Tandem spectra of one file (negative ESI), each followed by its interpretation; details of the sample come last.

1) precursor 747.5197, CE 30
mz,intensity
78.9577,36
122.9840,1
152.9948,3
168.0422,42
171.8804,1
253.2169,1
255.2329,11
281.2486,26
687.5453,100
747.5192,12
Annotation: Ion formula C40H76O10P-; adduct and structure open. This scan alone may not settle the call. The spectrum may be mixed. RT = 4.6 min

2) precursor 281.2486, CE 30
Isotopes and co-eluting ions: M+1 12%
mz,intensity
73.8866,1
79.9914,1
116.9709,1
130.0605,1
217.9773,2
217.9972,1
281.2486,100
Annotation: Ion formula C18H33O2-; adduct and structure open. Possibly formed in the source. RT = 3.9 min

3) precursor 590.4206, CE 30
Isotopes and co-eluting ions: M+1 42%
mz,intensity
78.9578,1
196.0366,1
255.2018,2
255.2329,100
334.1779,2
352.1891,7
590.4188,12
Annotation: Probably PE O-26:1, C31H62NO7P, as [M-H]-. RT = 4.0 min.
Peak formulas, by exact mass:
- 590.4188 precursor
- 352.1891 C15H31NO6P-
- 255.2329 C16H31O2-

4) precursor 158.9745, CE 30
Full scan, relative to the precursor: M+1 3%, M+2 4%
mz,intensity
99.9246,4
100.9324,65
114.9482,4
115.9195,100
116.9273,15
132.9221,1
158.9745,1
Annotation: Reads as inorganic or metal-containing ion. RT = 4.7 min

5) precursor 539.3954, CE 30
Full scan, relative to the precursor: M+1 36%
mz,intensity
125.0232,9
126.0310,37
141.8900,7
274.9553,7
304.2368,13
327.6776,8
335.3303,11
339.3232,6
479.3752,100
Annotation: Tentative composition C31H55O7-. RT = 3.9 min.
Peak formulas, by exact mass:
- 479.3752 C29H51O5- loss of C2H4O2

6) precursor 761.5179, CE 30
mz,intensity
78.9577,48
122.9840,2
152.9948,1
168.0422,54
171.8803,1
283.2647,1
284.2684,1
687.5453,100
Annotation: Ion formula C40H75NO10P-; adduct and structure open. What was isolated is the M+1 isotope of that ion. The spectrum may be mixed. RT = 4.6 min

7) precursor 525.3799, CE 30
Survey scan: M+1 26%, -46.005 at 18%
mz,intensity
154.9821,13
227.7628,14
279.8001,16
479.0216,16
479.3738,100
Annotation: Tentative composition C30H53O7-. RT = 3.9 min.
Peak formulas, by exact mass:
- 479.3738 C29H51O5- loss of CH2O2

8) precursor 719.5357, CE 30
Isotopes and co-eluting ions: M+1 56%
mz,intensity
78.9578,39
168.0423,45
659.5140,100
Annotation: Ion C38H76N2O8P-, likely [M+HCOO]- of C37H75N2O6P; structure open. RT = 4.0 min.
Peak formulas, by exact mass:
- 659.5140 C36H72N2O6P- loss of C2H4O2
- 168.0423 C4H11NO4P-

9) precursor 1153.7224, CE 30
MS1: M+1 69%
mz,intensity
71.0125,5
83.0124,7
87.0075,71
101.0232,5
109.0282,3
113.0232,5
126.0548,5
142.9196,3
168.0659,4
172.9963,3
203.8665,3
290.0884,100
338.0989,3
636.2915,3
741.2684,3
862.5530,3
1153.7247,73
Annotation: Tentatively GM3 d20:0/14:0, CCCCCCCCCCCCCCCCCC(O)C(COC1OC(CO)C(OC2OC(CO)C(O)C(OC3(C(=O)O)CC(O)C(NC(C)=O)C(C(O)C(O)CO)O3)C2O)C(O)C1O)NC(=O)CCCCCCCCCCCCC or a related isomer (C57H106N2O21, [M-H]-). RT = 4.0 min.
Peak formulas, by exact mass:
- 1153.7247 precursor
- 290.0884 C11H16NO8-
Candidates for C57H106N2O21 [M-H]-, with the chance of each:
- GM3 d18:0/16:0, CCCCCCCCCCCCCCCC(=O)NC(COC1OC(CO)C(OC2OC(CO)C(O)C(OC3(C(=O)O)CC(O)C(NC(C)=O)C(C(O)C(O)CO)O3)C2O)C(O)C1O)C(O)CCCCCCCCCCCCCCC: 26%
- GM3 d20:0/14:0, CCCCCCCCCCCCCCCCCC(O)C(COC1OC(CO)C(OC2OC(CO)C(O)C(OC3(C(=O)O)CC(O)C(NC(C)=O)C(C(O)C(O)CO)O3)C2O)C(O)C1O)NC(=O)CCCCCCCCCCCCC: 16%
- CCCCCCCCCCCCCCCCCCC(=O)NC(COC1OC(CO)C(OC2OC(CO)C(O)C(OC3(C(=O)O)CC(O)C(NC(C)=O)C(C(O)C(O)CO)O3)C2O)C(O)C1O)C(O)CCCCCCCCCCCC: 5%
- something else: 53%

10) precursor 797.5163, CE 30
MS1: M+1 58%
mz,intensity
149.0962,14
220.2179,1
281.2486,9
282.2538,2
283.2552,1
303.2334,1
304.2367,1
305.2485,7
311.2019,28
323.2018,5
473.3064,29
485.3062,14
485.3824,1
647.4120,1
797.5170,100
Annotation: Tentative composition C54H69O5-. Likely class: Benzene and substituted derivatives. RT = 4.0 min.
Peak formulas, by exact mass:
- 797.5170 precursor
- 485.3062 C33H41O3-
- 473.3064 C32H41O3-
- 323.2018 C22H27O2-
- 311.2019 C21H27O2-
- 305.2485 C20H33O2-
- 303.2334 C20H31O2-
- 281.2486 C18H33O2-
- 149.0962 C10H13O-

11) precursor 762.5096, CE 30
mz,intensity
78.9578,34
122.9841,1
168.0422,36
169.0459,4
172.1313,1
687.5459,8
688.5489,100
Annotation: Tentative composition C43H73NO8P-. Much of the strong signal is not assigned to this ion. The spectrum may be mixed. RT = 4.6 min

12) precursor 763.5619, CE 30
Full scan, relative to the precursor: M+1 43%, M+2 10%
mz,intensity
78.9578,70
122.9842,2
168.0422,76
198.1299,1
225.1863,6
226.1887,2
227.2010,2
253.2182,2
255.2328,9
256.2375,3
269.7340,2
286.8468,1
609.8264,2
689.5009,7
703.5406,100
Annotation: Ion C40H80N2O9P-, likely [M+HCOO]- of C39H79N2O7P; structure open. RT = 4.4 min.
Peak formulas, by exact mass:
- 703.5406 C38H76N2O7P- loss of C2H4O2
- 255.2328 C16H31O2-
- 225.1863 C14H25O2-
- 168.0422 C4H11NO4P-

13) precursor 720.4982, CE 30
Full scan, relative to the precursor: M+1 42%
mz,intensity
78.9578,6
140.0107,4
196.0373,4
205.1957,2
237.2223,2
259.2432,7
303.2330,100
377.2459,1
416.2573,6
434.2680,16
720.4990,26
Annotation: A weak lead: PE O-36:6, C41H72NO7P, [M-H]-. RT = 4.7 min.
Peak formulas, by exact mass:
- 720.4990 precursor
- 434.2680 C21H41NO6P-
- 416.2573 C21H39NO5P-
- 303.2330 C20H31O2-
- 259.2432 C19H31-

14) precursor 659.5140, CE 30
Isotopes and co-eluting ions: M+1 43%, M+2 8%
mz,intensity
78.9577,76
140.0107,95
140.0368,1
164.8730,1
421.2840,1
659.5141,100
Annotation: Ion formula C36H72N2O6P-; adduct and structure open. RT = 4.7 min

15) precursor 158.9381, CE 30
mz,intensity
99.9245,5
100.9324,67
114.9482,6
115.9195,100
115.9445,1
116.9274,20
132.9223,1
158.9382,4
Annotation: Reads as inorganic or metal-containing ion. The spectrum may be mixed. RT = 4.7 min

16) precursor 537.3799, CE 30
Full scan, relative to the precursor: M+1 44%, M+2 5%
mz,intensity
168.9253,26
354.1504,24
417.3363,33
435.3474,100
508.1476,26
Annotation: Tentative composition C31H53O7-. This scan alone may not settle the call. RT = 4.0 min.
Peak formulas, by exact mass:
- 435.3474 C27H47O4- loss of C4H6O3
- 417.3363 C27H45O3- loss of C4H8O4

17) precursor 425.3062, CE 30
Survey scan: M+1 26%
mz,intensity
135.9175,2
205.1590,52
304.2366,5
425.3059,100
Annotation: Tentative composition C28H41O3-. RT = 3.8 min.
Peak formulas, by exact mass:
- 425.3059 precursor
- 205.1590 C14H21O-

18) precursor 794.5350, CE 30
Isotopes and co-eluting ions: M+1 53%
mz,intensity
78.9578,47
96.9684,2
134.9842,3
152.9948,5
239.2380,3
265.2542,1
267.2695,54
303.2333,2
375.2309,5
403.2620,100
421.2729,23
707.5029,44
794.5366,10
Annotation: A weak lead: PS O-38:5, C44H78NO9P, [M-H]-. RT = 4.7 min.
Peak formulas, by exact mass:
- 794.5366 precursor
- 707.5029 C41H72O7P- loss of C3H5NO2
- 421.2729 C21H42O6P-
- 403.2620 C21H40O5P-
- 375.2309 C19H36O5P-
- 267.2695 C18H35O-
- 152.9948 C3H6O5P-

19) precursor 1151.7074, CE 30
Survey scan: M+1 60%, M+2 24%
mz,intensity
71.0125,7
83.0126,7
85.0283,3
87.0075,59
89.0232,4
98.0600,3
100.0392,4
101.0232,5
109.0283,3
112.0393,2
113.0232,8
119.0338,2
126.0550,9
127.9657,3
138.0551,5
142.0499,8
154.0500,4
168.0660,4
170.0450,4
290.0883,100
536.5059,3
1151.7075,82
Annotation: Tentative composition C57H103N2O21-. This spectrum alone may not be enough to confirm it. RT = 3.8 min.
Peak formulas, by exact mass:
- 1151.7075 precursor
- 290.0883 C11H16NO8-
- 170.0450 C7H8NO4-
- 142.0499 C6H8NO3-
- 138.0551 C7H8NO2-
Candidates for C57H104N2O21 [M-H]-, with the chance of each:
- GM3 d18:1/16:0, CCCCCCCCCCCCCC=CC(O)C(COC1OC(CO)C(OC2OC(CO)C(O)C(OC3(C(=O)O)CC(O)C(NC(C)=O)C(C(O)C(O)CO)O3)C2O)C(O)C1O)NC(=O)CCCCCCCCCCCCCCC: 23%
- GM3 d20:1/14:0, CCCCCCCCCCCCCCCC=CC(O)C(COC1OC(CO)C(OC2OC(CO)C(O)C(OC3(C(=O)O)CC(O)C(NC(C)=O)C(C(O)C(O)CO)O3)C2O)C(O)C1O)NC(=O)CCCCCCCCCCCCC: 6%
- something else: 71%

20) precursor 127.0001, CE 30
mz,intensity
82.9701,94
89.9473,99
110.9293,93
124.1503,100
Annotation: Reads as inorganic or metal-containing ion. RT = 4.5 min

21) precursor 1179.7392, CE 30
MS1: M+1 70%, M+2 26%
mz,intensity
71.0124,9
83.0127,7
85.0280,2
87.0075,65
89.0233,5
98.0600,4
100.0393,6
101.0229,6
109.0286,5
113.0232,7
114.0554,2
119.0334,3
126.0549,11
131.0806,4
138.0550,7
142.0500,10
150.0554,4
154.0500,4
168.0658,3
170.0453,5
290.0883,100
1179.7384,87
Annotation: Ion C59H107N2O21-, likely [M-H]- of C59H108N2O21; structure open. RT = 4.3 min.
Peak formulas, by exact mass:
- 1179.7384 precursor
- 290.0883 C11H16NO8-
- 170.0453 C7H8NO4-
- 154.0500 C7H8NO3-
- 142.0500 C6H8NO3-
- 138.0550 C7H8NO2-
- 109.0286 C6H5O2-
Candidates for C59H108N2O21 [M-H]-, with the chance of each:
- GM3 d18:1/18:0, CCCCCCCCCCCCCC=CC(O)C(COC1OC(CO)C(OC2OC(CO)C(O)C(OC3(C(=O)O)CC(O)C(NC(C)=O)C(C(O)C(O)CO)O3)C2O)C(O)C1O)NC(=O)CCCCCCCCCCCCCCCCC: 27%
- GM3 d20:1/16:0, CCCCCCCCCCCCCCCC=CC(O)C(COC1OC(CO)C(OC2OC(CO)C(O)C(OC3(C(=O)O)CC(O)C(NC(C)=O)C(C(O)C(O)CO)O3)C2O)C(O)C1O)NC(=O)CCCCCCCCCCCCCCC: 13%
- CCCCCCCCCCCCCCCCC=CC(O)C(COC1OC(CO)C(OC2OC(CO)C(O)C(OC3(C(=O)O)CC(O)C(NC(C)=O)C(C(O)C(O)CO)O3)C2O)C(O)C1O)NC(=O)CCCCCCCCCCCCCC: 4%
- CCCCCCCCCCCCCCCCCC=CC(O)C(COC1OC(CO)C(OC2OC(CO)C(O)C(OC3(C(=O)O)CC(O)C(NC(C)=O)C(C(O)C(O)CO)O3)C2O)C(O)C1O)NC(=O)CCCCCCCCCCCCC: 4%
- CCCCCCCCCCC=CC(O)C(COC1OC(CO)C(OC2OC(CO)C(O)C(OC3(C(=O)O)CC(O)C(NC(C)=O)C(C(O)C(O)CO)O3)C2O)C(O)C1O)NC(=O)CCCCCCCCCCCCCCCCCCCC: 3%
- something else: 49%

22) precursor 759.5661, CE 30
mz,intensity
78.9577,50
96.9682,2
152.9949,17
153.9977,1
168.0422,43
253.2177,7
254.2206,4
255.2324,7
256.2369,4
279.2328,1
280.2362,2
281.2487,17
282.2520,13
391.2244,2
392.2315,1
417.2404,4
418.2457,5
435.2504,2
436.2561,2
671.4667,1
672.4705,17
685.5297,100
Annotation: Ion C41H80N2O8P-, likely [M+CH3COO]- of C39H77N2O6P; structure open. This scan alone may not settle the call. The spectrum may be mixed. RT = 4.1 min.
Peak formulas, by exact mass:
- 685.5297 C38H74N2O6P- loss of C3H6O2
- 281.2487 C18H33O2-
- 255.2324 C16H31O2-
- 253.2177 C16H29O2-
- 168.0422 C4H11NO4P-

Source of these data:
Organism or sample type: Homo sapiens
Mass spectrometer: Thermo Q Exactive HF hybrid Orbitrap
Material: iPSC-derived cardiomyocytes
Treatment: fatty acid supplementation
Mass range: lowmz
Method: reversed phase C18, negative mode
Genotype: HADHA mutant
Time: 12 days
Title: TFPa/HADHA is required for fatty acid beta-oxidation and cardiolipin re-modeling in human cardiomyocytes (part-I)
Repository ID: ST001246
